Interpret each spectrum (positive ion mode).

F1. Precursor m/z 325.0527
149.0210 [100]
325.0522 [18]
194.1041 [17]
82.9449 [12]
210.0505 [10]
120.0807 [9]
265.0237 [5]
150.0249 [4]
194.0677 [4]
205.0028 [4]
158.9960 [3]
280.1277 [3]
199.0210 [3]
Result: Neutral losses: C6H8O6 to 149.0210. Fragments with one fitting formula: 120.0807 C8H10N+. No formula scored well. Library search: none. RT = 0.5 min

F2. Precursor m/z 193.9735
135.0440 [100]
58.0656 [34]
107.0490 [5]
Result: No formula scored well. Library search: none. RT = 3.6 min

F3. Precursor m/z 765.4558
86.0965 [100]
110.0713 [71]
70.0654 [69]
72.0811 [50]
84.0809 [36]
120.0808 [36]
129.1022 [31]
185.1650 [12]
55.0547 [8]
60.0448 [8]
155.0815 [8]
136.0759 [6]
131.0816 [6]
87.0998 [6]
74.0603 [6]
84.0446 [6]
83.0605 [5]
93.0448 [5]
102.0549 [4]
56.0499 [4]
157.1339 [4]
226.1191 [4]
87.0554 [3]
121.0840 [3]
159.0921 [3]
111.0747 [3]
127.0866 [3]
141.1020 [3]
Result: Fragments with one fitting formula: 155.0815 C7H11N2O2+, 136.0759 C8H10NO+, 131.0816 C5H11N2O2+, 129.1022 C6H13N2O+, 120.0808 C8H10N+, 110.0713 C5H8N3+, 86.0965 C5H12N+, 84.0809 C5H10N+, 84.0446 C4H6NO+, 83.0605 C4H7N2+, 74.0603 C3H8NO+, 72.0811 C4H10N+, 70.0654 C4H8N+, 60.0448 C2H6NO+, 55.0547 C4H7+. Possible markers: 120.0808 (phenylalanine immonium), 110.0713 (histidine immonium), 86.0965 (leucine or isoleucine immonium). No formula scored well. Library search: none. RT = 4.4 min

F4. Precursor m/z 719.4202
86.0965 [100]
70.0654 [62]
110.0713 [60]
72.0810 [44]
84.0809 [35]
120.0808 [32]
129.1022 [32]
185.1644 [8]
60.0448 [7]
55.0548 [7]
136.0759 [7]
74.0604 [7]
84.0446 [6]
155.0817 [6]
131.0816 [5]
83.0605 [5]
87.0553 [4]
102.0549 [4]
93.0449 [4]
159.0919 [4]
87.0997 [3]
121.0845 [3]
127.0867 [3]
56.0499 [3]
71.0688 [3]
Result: Fragments with one fitting formula: 155.0817 C7H11N2O2+, 136.0759 C8H10NO+, 129.1022 C6H13N2O+, 120.0808 C8H10N+, 110.0713 C5H8N3+, 86.0965 C5H12N+, 84.0809 C5H10N+, 84.0446 C4H6NO+, 74.0604 C3H8NO+, 72.0810 C4H10N+, 70.0654 C4H8N+, 60.0448 C2H6NO+, 55.0548 C4H7+. Possible markers: 120.0808 (phenylalanine immonium), 110.0713 (histidine immonium), 86.0965 (leucine or isoleucine immonium). No formula scored well. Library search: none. RT = 4.5 min

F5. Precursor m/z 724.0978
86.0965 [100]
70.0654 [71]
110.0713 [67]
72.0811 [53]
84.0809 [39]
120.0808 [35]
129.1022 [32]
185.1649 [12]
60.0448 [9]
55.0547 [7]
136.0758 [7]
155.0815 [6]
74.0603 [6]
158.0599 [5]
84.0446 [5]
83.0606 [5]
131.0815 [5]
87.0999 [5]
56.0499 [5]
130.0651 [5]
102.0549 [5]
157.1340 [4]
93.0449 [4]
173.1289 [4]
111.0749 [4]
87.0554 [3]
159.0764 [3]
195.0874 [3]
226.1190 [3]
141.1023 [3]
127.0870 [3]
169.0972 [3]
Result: Fragments with one fitting formula: 155.0815 C7H11N2O2+, 136.0758 C8H10NO+, 129.1022 C6H13N2O+, 120.0808 C8H10N+, 110.0713 C5H8N3+, 86.0965 C5H12N+, 84.0809 C5H10N+, 84.0446 C4H6NO+, 74.0603 C3H8NO+, 72.0811 C4H10N+, 70.0654 C4H8N+, 60.0448 C2H6NO+, 55.0547 C4H7+. Possible markers: 120.0808 (phenylalanine immonium), 110.0713 (histidine immonium), 86.0965 (leucine or isoleucine immonium). Formula candidates: C21H32N3O21P2+, score 0.17. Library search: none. RT = 4.5 min

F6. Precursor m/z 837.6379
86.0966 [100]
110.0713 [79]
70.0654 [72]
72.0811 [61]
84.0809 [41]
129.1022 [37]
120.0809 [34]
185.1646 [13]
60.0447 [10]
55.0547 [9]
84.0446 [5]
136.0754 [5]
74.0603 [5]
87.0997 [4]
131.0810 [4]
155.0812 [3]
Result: Fragments with one fitting formula: 136.0754 C8H10NO+, 129.1022 C6H13N2O+, 120.0809 C8H10N+, 110.0713 C5H8N3+, 86.0966 C5H12N+, 84.0809 C5H10N+, 84.0446 C4H6NO+, 72.0811 C4H10N+, 70.0654 C4H8N+, 60.0447 C2H6NO+, 55.0547 C4H7+. Possible markers: 120.0809 (phenylalanine immonium), 110.0713 (histidine immonium), 86.0966 (leucine or isoleucine immonium). No formula scored well. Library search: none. RT = 4.5 min

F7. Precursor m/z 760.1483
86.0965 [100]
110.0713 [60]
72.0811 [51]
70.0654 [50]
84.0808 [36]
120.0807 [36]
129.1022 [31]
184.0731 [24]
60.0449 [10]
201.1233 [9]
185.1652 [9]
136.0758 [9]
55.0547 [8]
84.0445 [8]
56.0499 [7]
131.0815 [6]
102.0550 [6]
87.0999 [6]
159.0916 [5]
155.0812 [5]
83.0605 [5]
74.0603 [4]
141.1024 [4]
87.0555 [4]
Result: Fragments with one fitting formula: 159.0916 C10H11N2+, 155.0812 C7H11N2O2+, 136.0758 C8H10NO+, 131.0815 C5H11N2O2+, 129.1022 C6H13N2O+, 120.0807 C8H10N+, 110.0713 C5H8N3+, 102.0550 C4H8NO2+, 86.0965 C5H12N+, 84.0808 C5H10N+, 84.0445 C4H6NO+, 72.0811 C4H10N+, 70.0654 C4H8N+, 60.0449 C2H6NO+, 56.0499 C3H6N+, 55.0547 C4H7+. Possible markers: 120.0807 (phenylalanine immonium), 110.0713 (histidine immonium), 84.0808 (lysine or pipecolate immonium). No formula scored well. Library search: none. RT = 4.6 min

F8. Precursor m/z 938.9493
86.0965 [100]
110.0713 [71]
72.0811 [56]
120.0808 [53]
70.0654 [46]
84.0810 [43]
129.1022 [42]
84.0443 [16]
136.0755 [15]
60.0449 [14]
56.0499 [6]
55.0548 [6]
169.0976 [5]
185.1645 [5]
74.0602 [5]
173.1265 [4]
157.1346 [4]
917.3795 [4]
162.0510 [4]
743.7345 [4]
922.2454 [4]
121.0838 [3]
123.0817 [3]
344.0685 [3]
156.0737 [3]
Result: Fragments with one fitting formula: 169.0976 C8H13N2O2+, 136.0755 C8H10NO+, 129.1022 C6H13N2O+, 120.0808 C8H10N+, 110.0713 C5H8N3+, 86.0965 C5H12N+, 84.0810 C5H10N+, 84.0443 C4H6NO+, 72.0811 C4H10N+, 70.0654 C4H8N+, 60.0449 C2H6NO+, 56.0499 C3H6N+. Possible markers: 120.0808 (phenylalanine immonium), 110.0713 (histidine immonium), 86.0965 (leucine or isoleucine immonium). No formula scored well. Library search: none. RT = 4.7 min

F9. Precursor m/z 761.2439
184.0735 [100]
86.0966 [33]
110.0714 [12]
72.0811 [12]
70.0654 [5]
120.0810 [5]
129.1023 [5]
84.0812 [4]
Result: Fragments with one fitting formula: 110.0714 C5H8N3+, 86.0966 C5H12N+, 72.0811 C4H10N+, 70.0654 C4H8N+. No formula scored well. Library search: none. RT = 4.8 min

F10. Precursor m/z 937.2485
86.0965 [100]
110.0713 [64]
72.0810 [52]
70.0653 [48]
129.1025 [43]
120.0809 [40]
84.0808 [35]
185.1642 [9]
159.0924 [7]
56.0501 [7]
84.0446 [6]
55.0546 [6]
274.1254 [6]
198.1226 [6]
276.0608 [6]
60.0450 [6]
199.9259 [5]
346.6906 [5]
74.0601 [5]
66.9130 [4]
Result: Fragments with one fitting formula: 129.1025 C6H13N2O+, 120.0809 C8H10N+, 110.0713 C5H8N3+, 86.0965 C5H12N+, 84.0808 C5H10N+, 84.0446 C4H6NO+, 72.0810 C4H10N+, 70.0653 C4H8N+, 55.0546 C4H7+. Possible markers: 120.0809 (phenylalanine immonium), 110.0713 (histidine immonium), 86.0965 (leucine or isoleucine immonium). No formula scored well. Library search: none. RT = 4.9 min

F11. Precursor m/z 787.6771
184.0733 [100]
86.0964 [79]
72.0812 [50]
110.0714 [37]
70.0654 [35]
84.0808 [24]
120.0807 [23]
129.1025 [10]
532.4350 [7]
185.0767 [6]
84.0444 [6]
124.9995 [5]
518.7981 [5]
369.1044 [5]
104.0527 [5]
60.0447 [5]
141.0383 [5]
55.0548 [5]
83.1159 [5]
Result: Fragments with one fitting formula: 129.1025 C6H13N2O+, 120.0807 C8H10N+, 110.0714 C5H8N3+, 86.0964 C5H12N+, 84.0808 C5H10N+, 84.0444 C4H6NO+, 72.0812 C4H10N+, 70.0654 C4H8N+. Possible markers: 120.0807 (phenylalanine immonium), 110.0714 (histidine immonium), 84.0808 (lysine or pipecolate immonium). No formula scored well. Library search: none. RT = 5.0 min

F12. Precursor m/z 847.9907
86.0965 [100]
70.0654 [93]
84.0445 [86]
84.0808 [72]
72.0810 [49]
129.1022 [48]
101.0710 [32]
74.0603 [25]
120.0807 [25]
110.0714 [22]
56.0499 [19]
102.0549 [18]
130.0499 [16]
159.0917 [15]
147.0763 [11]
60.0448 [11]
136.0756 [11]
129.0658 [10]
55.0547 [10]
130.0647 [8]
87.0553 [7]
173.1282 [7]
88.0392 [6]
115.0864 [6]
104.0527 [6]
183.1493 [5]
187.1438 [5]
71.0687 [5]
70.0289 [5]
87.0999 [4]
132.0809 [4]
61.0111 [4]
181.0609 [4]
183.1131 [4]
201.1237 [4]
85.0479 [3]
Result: Fragments with one fitting formula: 173.1282 C8H17N2O2+, 159.0917 C10H11N2+, 147.0763 C5H11N2O3+, 136.0756 C8H10NO+, 130.0647 C9H8N+, 130.0499 C5H8NO3+, 129.1022 C6H13N2O+, 129.0658 C5H9N2O2+, 120.0807 C8H10N+, 115.0864 C5H11N2O+, 110.0714 C5H8N3+, 102.0549 C4H8NO2+, 101.0710 C4H9N2O+, 88.0392 C3H6NO2+, 87.0553 C3H7N2O+, 86.0965 C5H12N+, 84.0808 C5H10N+, 84.0445 C4H6NO+, 74.0603 C3H8NO+, 72.0810 C4H10N+, 70.0654 C4H8N+, 60.0448 C2H6NO+, 56.0499 C3H6N+, 55.0547 C4H7+. Possible markers: 120.0807 (phenylalanine immonium), 110.0714 (histidine immonium), 86.0965 (leucine or isoleucine immonium). No formula scored well. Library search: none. RT = 5.3 min

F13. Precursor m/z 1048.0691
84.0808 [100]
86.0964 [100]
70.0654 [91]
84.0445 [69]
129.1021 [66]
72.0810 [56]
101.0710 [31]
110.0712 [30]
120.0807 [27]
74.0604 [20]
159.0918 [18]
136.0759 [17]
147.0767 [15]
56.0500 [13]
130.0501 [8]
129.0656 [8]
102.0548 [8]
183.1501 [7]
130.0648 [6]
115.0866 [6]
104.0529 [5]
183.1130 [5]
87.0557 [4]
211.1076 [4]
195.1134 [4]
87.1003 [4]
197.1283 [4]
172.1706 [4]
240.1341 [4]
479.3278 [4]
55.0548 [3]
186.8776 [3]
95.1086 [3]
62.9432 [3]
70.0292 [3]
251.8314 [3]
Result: Fragments with one fitting formula: 159.0918 C10H11N2+, 147.0767 C5H11N2O3+, 136.0759 C8H10NO+, 130.0648 C9H8N+, 130.0501 C5H8NO3+, 129.1021 C6H13N2O+, 129.0656 C5H9N2O2+, 120.0807 C8H10N+, 115.0866 C5H11N2O+, 110.0712 C5H8N3+, 102.0548 C4H8NO2+, 101.0710 C4H9N2O+, 86.0964 C5H12N+, 84.0808 C5H10N+, 84.0445 C4H6NO+, 74.0604 C3H8NO+, 72.0810 C4H10N+, 70.0654 C4H8N+, 56.0500 C3H6N+. Possible markers: 159.0918 (tryptophan immonium), 136.0759 (tyrosine immonium), 120.0807 (phenylalanine immonium). No formula scored well. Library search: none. RT = 5.3 min

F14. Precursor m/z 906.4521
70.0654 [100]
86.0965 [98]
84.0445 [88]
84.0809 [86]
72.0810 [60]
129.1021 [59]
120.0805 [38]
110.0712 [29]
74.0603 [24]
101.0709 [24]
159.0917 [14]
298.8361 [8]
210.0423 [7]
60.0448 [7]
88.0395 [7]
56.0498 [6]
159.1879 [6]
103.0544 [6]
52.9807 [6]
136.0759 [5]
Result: Fragments with one fitting formula: 159.0917 C10H11N2+, 136.0759 C8H10NO+, 129.1021 C6H13N2O+, 120.0805 C8H10N+, 110.0712 C5H8N3+, 103.0544 C8H7+, 101.0709 C4H9N2O+, 88.0395 C3H6NO2+, 86.0965 C5H12N+, 84.0809 C5H10N+, 84.0445 C4H6NO+, 74.0603 C3H8NO+, 72.0810 C4H10N+, 70.0654 C4H8N+, 60.0448 C2H6NO+, 56.0498 C3H6N+. Possible markers: 120.0805 (phenylalanine immonium), 110.0712 (histidine immonium), 86.0965 (leucine or isoleucine immonium). No formula scored well. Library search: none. RT = 5.5 min

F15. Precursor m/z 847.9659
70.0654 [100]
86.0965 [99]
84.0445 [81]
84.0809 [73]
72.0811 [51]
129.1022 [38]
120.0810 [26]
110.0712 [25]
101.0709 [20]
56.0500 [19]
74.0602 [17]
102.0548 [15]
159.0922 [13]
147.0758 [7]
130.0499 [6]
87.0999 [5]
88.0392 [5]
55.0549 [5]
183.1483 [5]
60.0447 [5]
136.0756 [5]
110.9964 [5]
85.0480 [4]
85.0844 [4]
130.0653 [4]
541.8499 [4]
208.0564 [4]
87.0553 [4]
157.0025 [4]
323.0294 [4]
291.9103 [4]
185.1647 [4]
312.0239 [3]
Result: Fragments with one fitting formula: 159.0922 C10H11N2+, 130.0499 C5H8NO3+, 129.1022 C6H13N2O+, 120.0810 C8H10N+, 110.0712 C5H8N3+, 102.0548 C4H8NO2+, 101.0709 C4H9N2O+, 88.0392 C3H6NO2+, 86.0965 C5H12N+, 84.0809 C5H10N+, 84.0445 C4H6NO+, 74.0602 C3H8NO+, 72.0811 C4H10N+, 70.0654 C4H8N+, 56.0500 C3H6N+. Possible markers: 120.0810 (phenylalanine immonium), 110.0712 (histidine immonium), 86.0965 (leucine or isoleucine immonium). No formula scored well. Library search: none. RT = 5.5 min

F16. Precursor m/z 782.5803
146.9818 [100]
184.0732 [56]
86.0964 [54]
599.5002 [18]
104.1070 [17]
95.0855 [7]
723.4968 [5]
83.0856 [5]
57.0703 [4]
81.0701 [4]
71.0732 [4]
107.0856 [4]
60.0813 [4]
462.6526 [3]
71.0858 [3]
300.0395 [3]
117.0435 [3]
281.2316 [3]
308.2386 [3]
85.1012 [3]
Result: Fragments with one fitting formula: 104.1070 C5H14NO+, 95.0855 C7H11+, 86.0964 C5H12N+. Possible markers: 104.1070 (choline). No formula scored well. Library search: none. RT = 6.0 min
